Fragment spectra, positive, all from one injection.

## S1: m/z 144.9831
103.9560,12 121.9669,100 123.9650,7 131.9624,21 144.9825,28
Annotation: Probably not a sample metabolite as such: chromium adduct ion, CrC2H7NO3+. A better scan would help confirm this. (p = 0.84). RT 7.1 min.

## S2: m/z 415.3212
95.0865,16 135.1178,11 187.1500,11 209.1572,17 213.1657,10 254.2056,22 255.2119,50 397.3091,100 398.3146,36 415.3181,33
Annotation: Composition C27H43O3+; not identified further. A better scan would help confirm this. RT 6.9 min.

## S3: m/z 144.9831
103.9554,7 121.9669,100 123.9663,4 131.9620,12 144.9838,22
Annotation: Probably not a sample metabolite as such: chromium adduct ion, CrC2H7NO3+. A better scan would help confirm this. (p = 0.84). RT 7.0 min.

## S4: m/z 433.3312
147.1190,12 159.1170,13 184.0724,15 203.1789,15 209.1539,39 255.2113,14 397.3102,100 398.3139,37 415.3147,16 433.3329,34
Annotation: Composition C27H45O4+; not identified further. RT 6.9 min.

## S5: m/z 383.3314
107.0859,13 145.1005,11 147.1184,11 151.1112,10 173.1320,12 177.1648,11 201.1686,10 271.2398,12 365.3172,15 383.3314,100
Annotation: Best ion formula, uncertain: C27H43O+. RT 7.1 min.

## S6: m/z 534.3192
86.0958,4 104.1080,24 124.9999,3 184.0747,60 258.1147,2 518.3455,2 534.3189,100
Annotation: Probably PC 18:2, C26H48NO8P, as [M+H]+. A better scan would help confirm this. (p = 0.82). RT 7.0 min.
Annotated peaks: 534.3189 C26H49NO8P+ precursor; 184.0747 C5H15NO4P+; 124.9999 C2H6O4P+; 104.1080 C5H14NO+; 86.0958 C5H12N+

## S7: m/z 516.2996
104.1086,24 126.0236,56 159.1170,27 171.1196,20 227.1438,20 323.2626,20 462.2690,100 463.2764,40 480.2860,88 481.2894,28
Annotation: Composition C26H46NO7S+; not identified further. RT 7.0 min.

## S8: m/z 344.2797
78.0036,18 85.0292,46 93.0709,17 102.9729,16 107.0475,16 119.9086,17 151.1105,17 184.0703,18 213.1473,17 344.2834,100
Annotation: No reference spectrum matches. No confident formula. By mass alone: 85.0292 C4H5O2+. RT 7.0 min.

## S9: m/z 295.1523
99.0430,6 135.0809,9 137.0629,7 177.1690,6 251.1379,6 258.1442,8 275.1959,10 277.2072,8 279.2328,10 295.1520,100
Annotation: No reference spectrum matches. No confident formula. RT 7.0 min.

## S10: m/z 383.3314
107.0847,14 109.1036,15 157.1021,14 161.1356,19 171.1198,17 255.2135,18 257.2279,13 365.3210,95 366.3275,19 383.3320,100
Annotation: Best ion formula, uncertain: C27H43O+. RT 7.1 min.

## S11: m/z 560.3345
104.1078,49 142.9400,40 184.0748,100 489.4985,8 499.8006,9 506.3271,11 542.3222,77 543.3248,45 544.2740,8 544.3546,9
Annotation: Ion C28H51NO8P+, likely [M+H]+ of C28H50NO8P; structure open. RT 7.1 min.

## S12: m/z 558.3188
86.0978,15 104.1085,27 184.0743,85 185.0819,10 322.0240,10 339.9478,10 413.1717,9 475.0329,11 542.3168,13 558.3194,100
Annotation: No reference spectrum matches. No confident formula. RT 7.0 min.

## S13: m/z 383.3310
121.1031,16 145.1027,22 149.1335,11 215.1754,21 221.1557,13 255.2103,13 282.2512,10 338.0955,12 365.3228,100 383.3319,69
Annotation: Best ion formula, uncertain: C27H43O+. A better scan would help confirm this. (p = 0.83). RT 7.1 min.
Possible structures for C27H42O [M+H]+ (probability): 26% 7-dehydrodesmosterol, CC(C)=CCCC(C)C1CCC2C3=CC=C4CC(O)CCC4(C)C3CCC21C; 6% C=C(C)CC=CC(C)C1CCC2C3CC=C4CC(O)CCC4(C)C3CCC12C; 5% 24-Dehydroprevitamin D3, CC(C)=CCCC(C)C1CCC2C(C=CC3=C(C)CCC(O)C3)=CCCC21C; 4% CC=C(C)CCC(C)C1CCC2C3=CC=C4CC(O)CCC4(C)C3CCC21C; 59% none of these
Annotated peaks: 383.3319 C27H43O+ precursor; 365.3228 C27H41+; 149.1335 C11H17+; 145.1027 C11H13+

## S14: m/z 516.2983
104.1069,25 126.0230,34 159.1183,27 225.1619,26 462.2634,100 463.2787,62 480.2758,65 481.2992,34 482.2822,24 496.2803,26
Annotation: Best ion formula, uncertain: C26H46NO7S+. RT 7.1 min.

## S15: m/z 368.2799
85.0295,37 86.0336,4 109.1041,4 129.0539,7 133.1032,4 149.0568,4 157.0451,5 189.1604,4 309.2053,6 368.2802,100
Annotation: Best ion formula, uncertain: C21H38NO4+. A better scan would help confirm this. (p = 0.90). RT 7.1 min.
Annotated peaks: 368.2802 C21H38NO4+ precursor; 85.0295 C4H5O2+

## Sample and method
Source: Mus musculus
Instrument: maXis 4G
Material: portal vein blood plasma
Extract: methanol
Dose: undiluted
Setting: germ-free
Project: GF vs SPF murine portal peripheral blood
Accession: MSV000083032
